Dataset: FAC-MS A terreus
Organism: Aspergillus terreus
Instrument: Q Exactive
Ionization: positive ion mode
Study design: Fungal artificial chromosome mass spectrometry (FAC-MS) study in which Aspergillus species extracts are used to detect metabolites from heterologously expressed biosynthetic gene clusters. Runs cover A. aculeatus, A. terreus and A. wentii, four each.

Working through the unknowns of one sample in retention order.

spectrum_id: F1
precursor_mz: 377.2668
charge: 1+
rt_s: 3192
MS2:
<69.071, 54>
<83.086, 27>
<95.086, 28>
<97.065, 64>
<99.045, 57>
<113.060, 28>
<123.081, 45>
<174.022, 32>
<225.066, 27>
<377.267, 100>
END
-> Small ions: 123.081 C8H11O+, 113.060 C6H9O2+, 99.045 C5H7O2+, 97.065 C6H9O+, 95.086 C7H11+, 83.086 C6H11+.

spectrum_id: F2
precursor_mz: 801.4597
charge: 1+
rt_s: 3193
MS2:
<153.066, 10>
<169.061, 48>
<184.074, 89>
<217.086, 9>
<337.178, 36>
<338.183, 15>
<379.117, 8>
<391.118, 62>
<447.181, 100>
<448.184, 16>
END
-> Small ions: 169.061 C7H9N2O3+, 153.066 C7H9N2O2+.

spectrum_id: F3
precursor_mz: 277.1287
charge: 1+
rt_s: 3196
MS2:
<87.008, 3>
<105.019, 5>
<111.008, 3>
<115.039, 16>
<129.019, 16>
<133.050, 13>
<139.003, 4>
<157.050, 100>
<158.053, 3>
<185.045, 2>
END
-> Small ions: 157.050 C7H9O4+, 133.050 C5H9O4+, 129.019 C5H5O4+, 115.039 C5H7O3+, 105.019 C3H5O4+.

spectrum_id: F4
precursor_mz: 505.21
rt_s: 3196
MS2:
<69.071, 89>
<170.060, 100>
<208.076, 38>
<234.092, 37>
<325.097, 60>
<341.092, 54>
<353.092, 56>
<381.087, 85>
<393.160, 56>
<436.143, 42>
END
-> No confident match or formula.

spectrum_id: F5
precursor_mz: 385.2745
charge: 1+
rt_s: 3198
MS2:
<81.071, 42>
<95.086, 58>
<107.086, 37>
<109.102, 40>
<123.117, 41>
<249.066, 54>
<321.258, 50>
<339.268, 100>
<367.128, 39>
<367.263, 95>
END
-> Small ions: 123.117 C9H15+, 109.102 C8H13+, 107.086 C8H11+, 95.086 C7H11+.

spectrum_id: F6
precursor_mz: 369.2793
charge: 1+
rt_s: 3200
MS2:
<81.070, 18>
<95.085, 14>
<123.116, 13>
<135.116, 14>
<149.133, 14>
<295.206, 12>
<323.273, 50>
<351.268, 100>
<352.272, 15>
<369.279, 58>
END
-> Small ions: 149.133 C11H17+, 81.070 C6H9+.

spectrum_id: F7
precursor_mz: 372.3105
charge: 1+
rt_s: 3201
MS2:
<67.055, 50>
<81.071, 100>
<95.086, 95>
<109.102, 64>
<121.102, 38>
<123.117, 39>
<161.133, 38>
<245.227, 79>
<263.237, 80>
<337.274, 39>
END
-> Small ions: 161.133 C12H17+, 123.117 C9H15+, 121.102 C9H13+, 109.102 C8H13+, 95.086 C7H11+.

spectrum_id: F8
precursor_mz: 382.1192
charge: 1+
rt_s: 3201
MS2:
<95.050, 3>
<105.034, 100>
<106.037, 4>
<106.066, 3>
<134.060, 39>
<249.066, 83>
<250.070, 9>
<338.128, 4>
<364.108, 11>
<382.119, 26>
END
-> Not annotated.
